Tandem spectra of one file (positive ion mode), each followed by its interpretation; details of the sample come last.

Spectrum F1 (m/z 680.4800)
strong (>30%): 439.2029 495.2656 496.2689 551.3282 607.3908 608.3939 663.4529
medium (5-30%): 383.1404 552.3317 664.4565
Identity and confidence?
Likely Tris(2,4-di-tert-butylphenyl)phosphate, CC(C)(C)c1ccc(OP(=O)(Oc2ccc(C(C)(C)C)cc2C(C)(C)C)Oc2ccc(C(C)(C)C)cc2C(C)(C)C)c(C(C)(C)C)c1 (C42H63O4P, [M+NH4]+). Retention time: 6.1 min.
Fragment ions: 383.1404: C22H24O4P+; 439.2029: C26H32O4P+; 495.2656: C30H40O4P+ loss of C12H27N; 551.3282: C34H48O4P+ loss of C8H19N; 607.3908: C38H56O4P+ loss of C4H11N; 663.4529: C42H64O4P+ loss of NH3
Candidates for C42H63O4P [M+NH4]+, with the chance of each: Tris(2,4-di-tert-butylphenyl)phosphate, CC(C)(C)c1ccc(OP(=O)(Oc2ccc(C(C)(C)C)cc2C(C)(C)C)Oc2ccc(C(C)(C)C)cc2C(C)(C)C)c(C(C)(C)C)c1 (85%); not listed (15%)

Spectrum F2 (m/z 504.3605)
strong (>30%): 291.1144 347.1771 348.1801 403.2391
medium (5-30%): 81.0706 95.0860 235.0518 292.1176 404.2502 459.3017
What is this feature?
Tentative composition C32H46N3O2+. A better scan would help confirm this. Retention time: 6.1 min.
Fragment ions: 81.0706: C6H9+; 95.0860: C7H11+; 291.1144: C18H15N2O2+; 347.1771: C22H23N2O2+ loss of C10H23N; 403.2391: C26H31N2O2+ loss of C6H15N; 459.3017: C30H39N2O2+ loss of C2H7N

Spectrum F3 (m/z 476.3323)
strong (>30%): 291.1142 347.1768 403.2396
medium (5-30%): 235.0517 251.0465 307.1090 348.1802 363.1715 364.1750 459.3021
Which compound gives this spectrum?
Tentative composition C28H47NO3P+. Retention time: 6.1 min.
Fragment ions: 235.0517: C12H12O3P+; 291.1142: C16H20O3P+ loss of C12H27N; 347.1768: C20H28O3P+ loss of C8H19N; 403.2396: C24H36O3P+ loss of C4H11N; 459.3021: C28H44O3P+ loss of NH3
Candidates for C28H43O3P [M+NH4]+, with the chance of each: bis(2,4-ditert-butylphenyl) hydrogen phosphite, CC(C)(C)c1ccc(OP(O)Oc2ccc(C(C)(C)C)cc2C(C)(C)C)c(C(C)(C)C)c1 (45%); bis(2,6-ditert-butylphenyl) hydrogen phosphite, CC(C)(C)c1cccc(C(C)(C)C)c1OP(O)Oc1c(C(C)(C)C)cccc1C(C)(C)C (7%); not listed (48%)

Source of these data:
Organism: Zea mays
Mass spectrometer: Q-Exactive
Method: Q-Exactive LC-MS/MS
Health: infected
Dataset: 3D-Maize I
Accession: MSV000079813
